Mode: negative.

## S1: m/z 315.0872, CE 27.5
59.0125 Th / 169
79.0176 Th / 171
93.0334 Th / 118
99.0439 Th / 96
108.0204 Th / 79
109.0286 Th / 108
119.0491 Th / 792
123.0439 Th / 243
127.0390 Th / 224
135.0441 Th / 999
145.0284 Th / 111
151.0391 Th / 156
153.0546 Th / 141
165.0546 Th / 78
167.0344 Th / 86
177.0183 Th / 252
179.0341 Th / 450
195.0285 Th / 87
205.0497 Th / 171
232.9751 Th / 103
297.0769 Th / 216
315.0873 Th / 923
Ion formula C17H15O6-; adduct and structure open.

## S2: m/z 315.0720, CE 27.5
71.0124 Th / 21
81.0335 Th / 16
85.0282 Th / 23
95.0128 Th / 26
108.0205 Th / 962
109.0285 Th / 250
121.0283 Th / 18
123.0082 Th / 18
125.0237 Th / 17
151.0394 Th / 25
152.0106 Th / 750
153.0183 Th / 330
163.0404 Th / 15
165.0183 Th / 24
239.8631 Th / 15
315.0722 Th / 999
Ion formula probably C13H15O9-. The call may need more than this one scan.

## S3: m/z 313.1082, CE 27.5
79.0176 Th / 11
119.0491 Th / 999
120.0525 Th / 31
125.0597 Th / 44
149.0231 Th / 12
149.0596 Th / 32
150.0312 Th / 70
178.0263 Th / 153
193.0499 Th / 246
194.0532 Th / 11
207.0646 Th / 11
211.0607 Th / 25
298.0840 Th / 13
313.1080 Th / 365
Ion formula C18H17O5-; adduct and structure open.

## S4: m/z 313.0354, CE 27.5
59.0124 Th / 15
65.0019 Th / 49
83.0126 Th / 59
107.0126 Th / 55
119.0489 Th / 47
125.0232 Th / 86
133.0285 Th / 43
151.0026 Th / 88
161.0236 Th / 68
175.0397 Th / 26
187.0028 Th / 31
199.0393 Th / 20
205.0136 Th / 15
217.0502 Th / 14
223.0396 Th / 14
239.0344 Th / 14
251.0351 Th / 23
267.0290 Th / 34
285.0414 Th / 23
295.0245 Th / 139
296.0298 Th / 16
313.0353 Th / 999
Precursor loses H2O to 295.0245, CO to 285.0414, CH2O2 to 267.0290, C2H2O3 to 239.0344.

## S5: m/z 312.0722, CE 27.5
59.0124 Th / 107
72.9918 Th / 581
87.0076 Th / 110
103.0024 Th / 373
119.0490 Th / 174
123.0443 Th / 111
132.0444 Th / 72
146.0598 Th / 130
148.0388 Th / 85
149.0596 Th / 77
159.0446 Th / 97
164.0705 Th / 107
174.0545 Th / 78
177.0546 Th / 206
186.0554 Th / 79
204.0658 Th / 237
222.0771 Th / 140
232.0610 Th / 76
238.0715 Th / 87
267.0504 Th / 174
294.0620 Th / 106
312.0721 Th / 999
C13H14NO8-; most likely C13H15NO8 as [M-H]-. No structure assigned.

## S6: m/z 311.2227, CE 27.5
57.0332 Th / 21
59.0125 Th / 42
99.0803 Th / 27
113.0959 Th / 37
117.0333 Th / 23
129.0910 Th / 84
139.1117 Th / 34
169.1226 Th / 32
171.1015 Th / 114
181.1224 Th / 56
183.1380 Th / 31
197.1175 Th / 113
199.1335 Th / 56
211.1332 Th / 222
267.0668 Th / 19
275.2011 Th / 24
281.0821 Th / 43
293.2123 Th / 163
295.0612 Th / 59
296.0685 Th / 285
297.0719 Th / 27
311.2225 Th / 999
Ion formula probably C18H31O4-. The call may need more than this one scan.

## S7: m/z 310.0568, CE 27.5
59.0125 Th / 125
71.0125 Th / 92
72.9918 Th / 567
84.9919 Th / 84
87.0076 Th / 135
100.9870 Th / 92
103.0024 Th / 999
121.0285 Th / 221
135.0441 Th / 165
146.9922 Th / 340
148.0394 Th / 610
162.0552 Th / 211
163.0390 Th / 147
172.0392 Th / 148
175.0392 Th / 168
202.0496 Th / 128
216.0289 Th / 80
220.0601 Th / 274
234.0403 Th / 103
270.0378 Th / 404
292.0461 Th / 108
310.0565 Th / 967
Ion formula probably C13H12NO8-.

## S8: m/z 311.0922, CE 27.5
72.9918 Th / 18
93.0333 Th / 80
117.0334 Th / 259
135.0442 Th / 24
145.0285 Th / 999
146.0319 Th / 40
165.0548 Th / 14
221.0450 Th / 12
C18H15O5-; most likely C18H16O5 as [M-H]-. No structure assigned.

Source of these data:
Study organism: Cheniella glauca
Instrument: Q Exactive
Data set: Reference metabolome of Cheniella glauca, several tissues, redundant spectra removed
